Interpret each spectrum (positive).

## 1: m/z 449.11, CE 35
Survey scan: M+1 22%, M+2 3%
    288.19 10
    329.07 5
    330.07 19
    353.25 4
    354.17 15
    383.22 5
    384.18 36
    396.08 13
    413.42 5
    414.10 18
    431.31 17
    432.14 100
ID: Tentative composition C21H21O11+. This spectrum alone may not be enough to confirm it. RT 40.8 min.

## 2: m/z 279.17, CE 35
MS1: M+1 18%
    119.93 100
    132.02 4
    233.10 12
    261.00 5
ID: Tentative composition C15H23N2O3+. This spectrum alone may not be enough to confirm it. RT 40.9 min.

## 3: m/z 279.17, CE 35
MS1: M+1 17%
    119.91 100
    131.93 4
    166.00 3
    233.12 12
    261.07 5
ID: Tentative composition C15H23N2O3+. This spectrum alone may not be enough to confirm it. RT 41.1 min.

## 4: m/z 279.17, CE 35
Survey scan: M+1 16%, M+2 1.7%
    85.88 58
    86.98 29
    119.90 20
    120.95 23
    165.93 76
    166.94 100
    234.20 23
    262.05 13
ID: Tentative composition C15H23N2O3+. This spectrum alone may not be enough to confirm it. RT 41.2 min.

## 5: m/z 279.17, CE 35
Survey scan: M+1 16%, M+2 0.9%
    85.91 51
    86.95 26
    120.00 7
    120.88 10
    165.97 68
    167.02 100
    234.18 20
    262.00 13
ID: Tentative composition C15H23N2O3+. This spectrum alone may not be enough to confirm it. RT 41.3 min.

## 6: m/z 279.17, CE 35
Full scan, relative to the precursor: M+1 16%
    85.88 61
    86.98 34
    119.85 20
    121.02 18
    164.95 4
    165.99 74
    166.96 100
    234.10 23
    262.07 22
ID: Tentative composition C15H23N2O3+. This spectrum alone may not be enough to confirm it. RT 41.4 min.

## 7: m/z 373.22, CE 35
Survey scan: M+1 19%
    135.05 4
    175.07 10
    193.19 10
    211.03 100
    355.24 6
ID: Tentative composition C19H33O7+. This spectrum alone may not be enough to confirm it. RT 41.5 min.

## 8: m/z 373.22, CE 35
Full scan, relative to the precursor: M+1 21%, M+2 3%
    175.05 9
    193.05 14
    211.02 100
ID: Tentative composition C19H33O7+. This spectrum alone may not be enough to confirm it. RT 41.6 min.

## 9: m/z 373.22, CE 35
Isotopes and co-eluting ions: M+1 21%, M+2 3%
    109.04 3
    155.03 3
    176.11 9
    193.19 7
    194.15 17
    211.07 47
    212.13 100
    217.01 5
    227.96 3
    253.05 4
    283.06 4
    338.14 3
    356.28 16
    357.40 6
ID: Tentative composition C19H33O7+. This spectrum alone may not be enough to confirm it. RT 41.6 min.

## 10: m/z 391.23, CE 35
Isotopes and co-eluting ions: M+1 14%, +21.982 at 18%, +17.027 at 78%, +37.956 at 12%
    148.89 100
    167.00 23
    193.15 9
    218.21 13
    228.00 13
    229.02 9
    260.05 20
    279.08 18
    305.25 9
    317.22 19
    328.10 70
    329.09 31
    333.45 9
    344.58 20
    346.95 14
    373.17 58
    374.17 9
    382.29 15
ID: Tentative composition C19H35O8+. This spectrum alone may not be enough to confirm it. RT 41.6 min.

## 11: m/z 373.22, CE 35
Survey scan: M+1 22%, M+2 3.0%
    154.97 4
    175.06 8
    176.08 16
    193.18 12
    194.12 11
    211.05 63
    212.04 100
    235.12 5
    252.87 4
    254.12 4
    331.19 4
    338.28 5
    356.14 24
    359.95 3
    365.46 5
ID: Tentative composition C19H33O7+. This spectrum alone may not be enough to confirm it. RT 41.6 min.

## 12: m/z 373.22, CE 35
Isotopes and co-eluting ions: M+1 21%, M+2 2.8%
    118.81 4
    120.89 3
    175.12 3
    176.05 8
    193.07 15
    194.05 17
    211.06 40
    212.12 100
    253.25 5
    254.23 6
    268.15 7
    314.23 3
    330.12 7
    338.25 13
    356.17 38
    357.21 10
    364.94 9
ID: Tentative composition C19H33O7+. This spectrum alone may not be enough to confirm it. RT 41.7 min.

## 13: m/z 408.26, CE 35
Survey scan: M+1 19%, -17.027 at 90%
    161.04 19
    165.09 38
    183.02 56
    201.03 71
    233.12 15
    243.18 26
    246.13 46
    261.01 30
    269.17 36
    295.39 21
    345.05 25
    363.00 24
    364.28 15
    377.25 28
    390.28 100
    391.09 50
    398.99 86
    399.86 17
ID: Tentative composition C19H38NO8+. This spectrum alone may not be enough to confirm it. RT 41.8 min.

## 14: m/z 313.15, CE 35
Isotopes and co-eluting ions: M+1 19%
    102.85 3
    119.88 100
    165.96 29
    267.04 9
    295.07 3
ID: Tentative composition C18H21N2O3+. This spectrum alone may not be enough to confirm it. RT 42.7 min.

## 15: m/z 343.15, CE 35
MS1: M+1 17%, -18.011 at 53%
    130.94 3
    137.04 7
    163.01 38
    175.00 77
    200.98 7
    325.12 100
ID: Tentative composition C20H23O5+. This spectrum alone may not be enough to confirm it. RT 42.7 min.

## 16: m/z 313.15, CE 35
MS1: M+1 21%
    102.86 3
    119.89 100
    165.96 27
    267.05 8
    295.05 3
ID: Tentative composition C18H21N2O3+. This spectrum alone may not be enough to confirm it. RT 42.8 min.

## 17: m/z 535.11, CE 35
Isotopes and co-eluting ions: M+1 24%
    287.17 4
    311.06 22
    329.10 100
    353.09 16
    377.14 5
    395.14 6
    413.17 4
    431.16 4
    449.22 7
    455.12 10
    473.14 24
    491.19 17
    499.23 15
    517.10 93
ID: Tentative composition C24H23O14+. This spectrum alone may not be enough to confirm it. Estimated probability 0.56. RT 43.3 min.

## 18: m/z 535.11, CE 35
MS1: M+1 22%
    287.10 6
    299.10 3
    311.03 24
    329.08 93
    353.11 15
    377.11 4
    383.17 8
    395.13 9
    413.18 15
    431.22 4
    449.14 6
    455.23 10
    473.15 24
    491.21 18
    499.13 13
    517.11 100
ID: Tentative composition C24H23O14+. This spectrum alone may not be enough to confirm it. RT 43.5 min.

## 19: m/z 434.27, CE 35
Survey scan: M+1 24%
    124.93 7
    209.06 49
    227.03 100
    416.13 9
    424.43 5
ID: Tentative composition C21H40NO8+. This spectrum alone may not be enough to confirm it. RT 43.6 min.

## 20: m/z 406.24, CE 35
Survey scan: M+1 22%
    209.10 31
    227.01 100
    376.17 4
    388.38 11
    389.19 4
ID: Tentative composition C19H36NO8+. This spectrum alone may not be enough to confirm it. RT 43.6 min.

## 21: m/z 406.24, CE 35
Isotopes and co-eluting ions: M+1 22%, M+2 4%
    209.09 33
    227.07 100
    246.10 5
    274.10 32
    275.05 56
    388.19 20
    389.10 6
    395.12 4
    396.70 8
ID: Tentative composition C19H36NO8+. This spectrum alone may not be enough to confirm it. RT 43.8 min.

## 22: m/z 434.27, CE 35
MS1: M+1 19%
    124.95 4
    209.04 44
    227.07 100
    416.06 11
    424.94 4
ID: Tentative composition C21H40NO8+. This spectrum alone may not be enough to confirm it. RT 43.8 min.

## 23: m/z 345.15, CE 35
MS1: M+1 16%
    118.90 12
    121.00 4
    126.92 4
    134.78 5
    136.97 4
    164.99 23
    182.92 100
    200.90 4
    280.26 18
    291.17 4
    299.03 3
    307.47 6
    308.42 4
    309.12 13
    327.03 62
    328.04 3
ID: Tentative composition C16H25O8+. This spectrum alone may not be enough to confirm it. RT 44.4 min.

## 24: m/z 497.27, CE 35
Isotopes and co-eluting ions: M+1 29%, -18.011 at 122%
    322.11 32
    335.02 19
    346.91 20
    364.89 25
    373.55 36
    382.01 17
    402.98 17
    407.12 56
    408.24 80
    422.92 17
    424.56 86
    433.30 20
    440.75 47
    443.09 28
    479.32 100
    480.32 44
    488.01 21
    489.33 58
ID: Tentative composition C26H41O9+. This spectrum alone may not be enough to confirm it. RT 44.4 min.

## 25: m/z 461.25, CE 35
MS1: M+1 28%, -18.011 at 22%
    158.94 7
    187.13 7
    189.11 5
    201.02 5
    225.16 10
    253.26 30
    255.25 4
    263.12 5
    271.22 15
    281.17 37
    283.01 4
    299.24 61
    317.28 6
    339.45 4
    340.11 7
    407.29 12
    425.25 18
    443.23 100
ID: Tentative composition C26H37O7+. This spectrum alone may not be enough to confirm it. RT 46.7 min.

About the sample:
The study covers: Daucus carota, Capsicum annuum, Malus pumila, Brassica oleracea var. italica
MS platform: LTQ-FT (Thermo Fisher Scientific)
Run details: isolate: KDRI2022_SE62_KP009; organism: Capsicum annuum; tissue: fruit
Project: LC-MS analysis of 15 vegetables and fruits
